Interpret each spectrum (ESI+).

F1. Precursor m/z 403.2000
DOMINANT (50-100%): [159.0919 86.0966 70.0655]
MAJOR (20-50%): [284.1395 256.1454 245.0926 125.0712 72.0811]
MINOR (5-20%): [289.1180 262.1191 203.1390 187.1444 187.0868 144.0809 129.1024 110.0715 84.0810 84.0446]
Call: Small ions: 159.0919 C10H11N2+, 144.0809 C10H10N+, 129.1024 C6H13N2O+, 125.0712 C6H9N2O+, 110.0715 C5H8N3+, 86.0966 C5H12N+, 84.0810 C5H10N+, 84.0446 C4H6NO+, 72.0811 C4H10N+, 70.0655 C4H8N+. Possible markers: 159.0919 (tryptophan immonium), 86.0966 (leucine or isoleucine immonium), 84.0810 (lysine or pipecolate immonium). No formula scored well. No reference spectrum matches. tR 2.0 min.

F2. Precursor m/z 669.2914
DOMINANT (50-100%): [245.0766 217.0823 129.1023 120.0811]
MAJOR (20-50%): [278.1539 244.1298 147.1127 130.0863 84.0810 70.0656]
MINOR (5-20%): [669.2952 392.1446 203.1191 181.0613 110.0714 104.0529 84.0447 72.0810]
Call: Small ions: 147.1127 C6H15N2O2+, 130.0863 C6H12NO2+, 129.1023 C6H13N2O+, 120.0811 C8H10N+, 110.0714 C5H8N3+, 84.0810 C5H10N+, 84.0447 C4H6NO+, 72.0810 C4H10N+, 70.0656 C4H8N+. Possible markers: 120.0811 (phenylalanine immonium), 84.0810 (lysine or pipecolate immonium), 70.0656 (proline immonium). Candidate ion formulas, none certain: C37H41N4O8+, score 0.16. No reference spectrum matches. tR 2.0 min.

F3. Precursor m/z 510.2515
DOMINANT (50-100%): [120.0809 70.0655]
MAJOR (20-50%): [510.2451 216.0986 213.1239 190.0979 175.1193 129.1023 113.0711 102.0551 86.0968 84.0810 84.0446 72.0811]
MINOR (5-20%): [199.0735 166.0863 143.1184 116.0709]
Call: Small ions: 143.1184 C7H15N2O+, 129.1023 C6H13N2O+, 120.0809 C8H10N+, 116.0709 C5H10NO2+, 113.0711 C5H9N2O+, 102.0551 C4H8NO2+, 86.0968 C5H12N+, 84.0810 C5H10N+, 84.0446 C4H6NO+, 72.0811 C4H10N+, 70.0655 C4H8N+. Possible markers: 120.0809 (phenylalanine immonium), 86.0968 (leucine or isoleucine immonium), 84.0810 (lysine or pipecolate immonium). No formula scored well. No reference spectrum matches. tR 1.9 min.

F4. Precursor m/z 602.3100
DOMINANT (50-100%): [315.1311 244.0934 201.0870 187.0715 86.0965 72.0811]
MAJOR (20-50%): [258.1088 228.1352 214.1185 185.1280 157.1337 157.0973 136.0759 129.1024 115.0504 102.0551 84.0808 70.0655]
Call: Tentative composition C28H48N3O9S+. This spectrum alone may not be enough to confirm it. tR 1.9 min.
Peaks: 70.0655 C4H8N+ | 72.0811 C4H10N+ | 84.0808 C5H10N+ | 86.0965 C5H12N+ | 102.0551 C4H8NO2+ | 115.0504 C4H7N2O2+ | 129.1024 C6H13N2O+ | 136.0759 C8H10NO+ | 157.0973 C7H13N2O2+ | 157.1337 C8H17N2O+ | 185.1280 C9H17N2O2+ | 187.0715 C7H11N2O4+ | 201.0870 C8H13N2O4+ | 214.1185 C9H16N3O3+ | 228.1352 C10H18N3O3+ | 244.0934 C9H14N3O5+ | 258.1088 C10H16N3O5+ | 315.1311 C14H21NO7+•

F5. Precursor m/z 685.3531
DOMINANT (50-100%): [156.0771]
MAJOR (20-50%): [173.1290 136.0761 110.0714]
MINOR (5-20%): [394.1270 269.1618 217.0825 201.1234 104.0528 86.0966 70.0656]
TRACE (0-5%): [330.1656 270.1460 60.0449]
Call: Ion C29H49N8O11+, likely [M+H]+ of C29H48N8O11; structure open. tR 2.0 min.
Peaks: 60.0449 C2H6NO+ | 70.0656 C4H8N+ | 86.0966 C5H12N+ | 110.0714 C5H8N3+ | 136.0761 C8H10NO+ | 156.0771 C6H10N3O2+ | 173.1290 C8H17N2O2+ | 201.1234 C9H17N2O3+ | 217.0825 C8H13N2O5+ | 269.1618 C12H21N4O3+

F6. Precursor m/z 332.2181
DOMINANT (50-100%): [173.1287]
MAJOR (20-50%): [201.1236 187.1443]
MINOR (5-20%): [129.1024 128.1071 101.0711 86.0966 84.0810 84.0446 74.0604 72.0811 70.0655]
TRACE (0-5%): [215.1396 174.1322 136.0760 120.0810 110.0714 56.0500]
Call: Ion C15H30N3O5+, likely [M+H]+ of C15H29N3O5; structure open. tR 2.1 min.
Peaks: 70.0655 C4H8N+ | 72.0811 C4H10N+ | 74.0604 C3H8NO+ | 84.0446 C4H6NO+ | 84.0810 C5H10N+ | 86.0966 C5H12N+ | 101.0711 C4H9N2O+ | 128.1071 C7H14NO+ | 129.1024 C6H13N2O+ | 136.0760 C8H10NO+ | 173.1287 C8H17N2O2+ | 187.1443 C9H19N2O2+ | 201.1236 C9H17N2O3+
Possible structures for C15H29N3O5 [M+H]+ (probability): Thr-Val-Ile, CCC(C)C(NC(=O)C(NC(=O)C(N)C(C)O)C(C)C)C(=O)O (19%) | Thr-Val-Leu, CC(C)CC(NC(=O)C(NC(=O)C(N)C(C)O)C(C)C)C(=O)O (17%) | something else (64%)

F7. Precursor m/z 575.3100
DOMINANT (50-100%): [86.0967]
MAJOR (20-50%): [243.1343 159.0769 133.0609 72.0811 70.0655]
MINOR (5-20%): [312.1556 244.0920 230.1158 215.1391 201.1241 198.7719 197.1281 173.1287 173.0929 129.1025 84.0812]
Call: Small ions: 173.1287 C8H17N2O2+, 173.0929 C7H13N2O3+, 159.0769 C6H11N2O3+, 129.1025 C6H13N2O+, 86.0967 C5H12N+, 84.0812 C5H10N+, 72.0811 C4H10N+, 70.0655 C4H8N+. Possible markers: 86.0967 (leucine or isoleucine immonium), 70.0655 (proline immonium). No formula scored well. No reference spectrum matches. tR 1.8 min.

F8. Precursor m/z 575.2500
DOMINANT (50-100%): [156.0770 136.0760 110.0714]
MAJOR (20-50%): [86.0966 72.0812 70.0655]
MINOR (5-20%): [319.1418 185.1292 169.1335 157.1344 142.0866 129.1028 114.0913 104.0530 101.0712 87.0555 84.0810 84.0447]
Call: Small ions: 169.1335 C9H17N2O+, 156.0770 C6H10N3O2+, 142.0866 C7H12NO2+, 136.0760 C8H10NO+, 129.1028 C6H13N2O+, 114.0913 C6H12NO+, 110.0714 C5H8N3+, 101.0712 C4H9N2O+, 87.0555 C3H7N2O+, 86.0966 C5H12N+, 84.0810 C5H10N+, 84.0447 C4H6NO+, 72.0812 C4H10N+, 70.0655 C4H8N+. Possible markers: 136.0760 (tyrosine immonium), 110.0714 (histidine immonium), 86.0966 (leucine or isoleucine immonium). Candidate ion formulas, none certain: C31H35N4O7+, score 0.12. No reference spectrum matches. tR 2.1 min.

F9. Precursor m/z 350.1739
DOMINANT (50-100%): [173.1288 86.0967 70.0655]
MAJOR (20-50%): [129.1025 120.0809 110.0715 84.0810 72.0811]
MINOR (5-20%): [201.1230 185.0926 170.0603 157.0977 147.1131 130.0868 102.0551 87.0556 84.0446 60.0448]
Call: Ion C14H28N3O5S+, likely [M+H]+ of C14H27N3O5S; structure open. tR 2.0 min.
Peaks: 60.0448 C2H6NO+ | 70.0655 C4H8N+ | 72.0811 C4H10N+ | 84.0446 C4H6NO+ | 84.0810 C5H10N+ | 86.0967 C5H12N+ | 87.0556 C3H7N2O+ | 102.0551 C4H8NO2+ | 110.0715 C5H8N3+ | 120.0809 C8H10N+ | 129.1025 C6H13N2O+ | 130.0868 C6H12NO2+ | 147.1131 C6H15N2O2+ | 157.0977 C7H13N2O2+ | 173.1288 C8H17N2O2+ | 185.0926 C8H13N2O3+ | 201.1230 C9H17N2O3+
Possible structures for C14H27N3O5S [M+H]+ (probability): Ser-Ile-Met, CCC(C)C(NC(=O)C(N)CO)C(=O)NC(CCSC)C(=O)O (30%) | Ser-Leu-Met, CSCCC(NC(=O)C(CC(C)C)NC(=O)C(N)CO)C(=O)O (16%) | something else (54%)

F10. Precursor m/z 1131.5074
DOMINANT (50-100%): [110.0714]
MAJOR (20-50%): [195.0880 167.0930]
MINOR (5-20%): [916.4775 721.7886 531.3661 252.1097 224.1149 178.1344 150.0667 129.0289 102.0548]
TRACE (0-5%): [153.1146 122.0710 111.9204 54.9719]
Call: Small ions: 167.0930 C7H11N4O+, 110.0714 C5H8N3+, 102.0548 C4H8NO2+. Possible markers: 110.0714 (histidine immonium). No formula scored well. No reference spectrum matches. tR 2.1 min.

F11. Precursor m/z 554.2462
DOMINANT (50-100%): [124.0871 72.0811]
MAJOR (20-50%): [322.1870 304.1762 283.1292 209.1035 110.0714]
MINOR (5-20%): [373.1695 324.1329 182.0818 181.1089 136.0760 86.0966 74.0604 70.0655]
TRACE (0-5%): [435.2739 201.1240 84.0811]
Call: Tentative composition C24H37N6O7S+. What was isolated is the M+1 isotope of that ion. tR 1.9 min.

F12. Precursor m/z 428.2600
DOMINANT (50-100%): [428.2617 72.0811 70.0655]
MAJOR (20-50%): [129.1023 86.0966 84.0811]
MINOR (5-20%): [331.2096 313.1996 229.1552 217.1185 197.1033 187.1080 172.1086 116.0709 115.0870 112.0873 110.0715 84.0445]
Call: Ion C18H34N7O5+, likely [M+H]+ of C18H33N7O5; structure open. tR 1.9 min.
Peaks: 70.0655 C4H8N+ | 72.0811 C4H10N+ | 84.0445 C4H6NO+ | 84.0811 C5H10N+ | 86.0966 C5H12N+ | 110.0715 C5H8N3+ | 112.0873 C5H10N3+ | 115.0870 C5H11N2O+ | 116.0709 C5H10NO2+ | 129.1023 C6H13N2O+ | 172.1086 C7H14N3O2+ | 187.1080 C8H15N2O3+ | 197.1033 C8H13N4O2+ | 217.1185 C9H17N2O4+ | 229.1552 C11H21N2O3+ | 313.1996 C13H25N6O3+ | 331.2096 C13H27N6O4+ (loss of C5H7NO) | 428.2617 C18H34N7O5+ (precursor)
Possible structures for C18H33N7O5 [M+H]+ (probability): CC(C)C(N)C(=O)NCC(=O)NC(CCCNC(=N)N)C(=O)N1CCCC1C(=O)O (in silico) (10%) | something else (90%)

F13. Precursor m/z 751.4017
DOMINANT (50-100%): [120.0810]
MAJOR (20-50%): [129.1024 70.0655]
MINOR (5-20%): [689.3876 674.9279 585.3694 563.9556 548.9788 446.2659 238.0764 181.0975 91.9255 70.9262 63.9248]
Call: Tentative composition C34H55N8O11+. tR 1.9 min.
Peaks: 70.0655 C4H8N+ | 120.0810 C8H10N+ | 129.1024 C6H13N2O+ | 181.0975 C9H13N2O2+ | 446.2659 C24H36N3O5+

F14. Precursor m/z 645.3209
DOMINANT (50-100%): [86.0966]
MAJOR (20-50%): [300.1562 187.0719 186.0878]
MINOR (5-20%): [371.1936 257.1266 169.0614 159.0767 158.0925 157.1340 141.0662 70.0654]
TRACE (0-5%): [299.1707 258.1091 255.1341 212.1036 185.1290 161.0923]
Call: Tentative composition C26H45N8O11+. tR 1.9 min.
Peaks: 70.0654 C4H8N+ | 86.0966 C5H12N+ | 141.0662 C6H9N2O2+ | 157.1340 C8H17N2O+ | 158.0925 C6H12N3O2+ | 159.0767 C6H11N2O3+ | 169.0614 C7H9N2O3+ | 186.0878 C7H12N3O3+ | 187.0719 C7H11N2O4+ | 212.1036 C9H14N3O3+ | 257.1266 C11H13N8+ | 371.1936 C16H27N4O6+

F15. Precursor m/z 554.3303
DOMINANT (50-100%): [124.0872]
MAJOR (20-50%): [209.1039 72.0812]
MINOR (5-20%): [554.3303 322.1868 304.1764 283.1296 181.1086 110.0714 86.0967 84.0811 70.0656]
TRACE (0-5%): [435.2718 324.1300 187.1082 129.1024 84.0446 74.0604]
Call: Ion C25H44N7O7+, likely [M+H]+ of C25H43N7O7; structure open. tR 1.9 min.
Peaks: 70.0656 C4H8N+ | 72.0812 C4H10N+ | 84.0811 C5H10N+ | 86.0967 C5H12N+ | 110.0714 C5H8N3+ | 124.0872 C6H10N3+ | 181.1086 C8H13N4O+ | 209.1039 C9H13N4O2+ | 554.3303 C25H44N7O7+ (precursor)

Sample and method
Sample origin: Mus musculus
MS platform: Q Exactive
Study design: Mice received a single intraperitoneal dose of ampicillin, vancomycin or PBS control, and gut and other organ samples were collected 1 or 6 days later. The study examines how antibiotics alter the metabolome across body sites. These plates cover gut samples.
Extract: methanol-water (1:1)
Method: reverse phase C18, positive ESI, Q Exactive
Material: ileum
Project: ABX 3D Mouse Plates 1-16
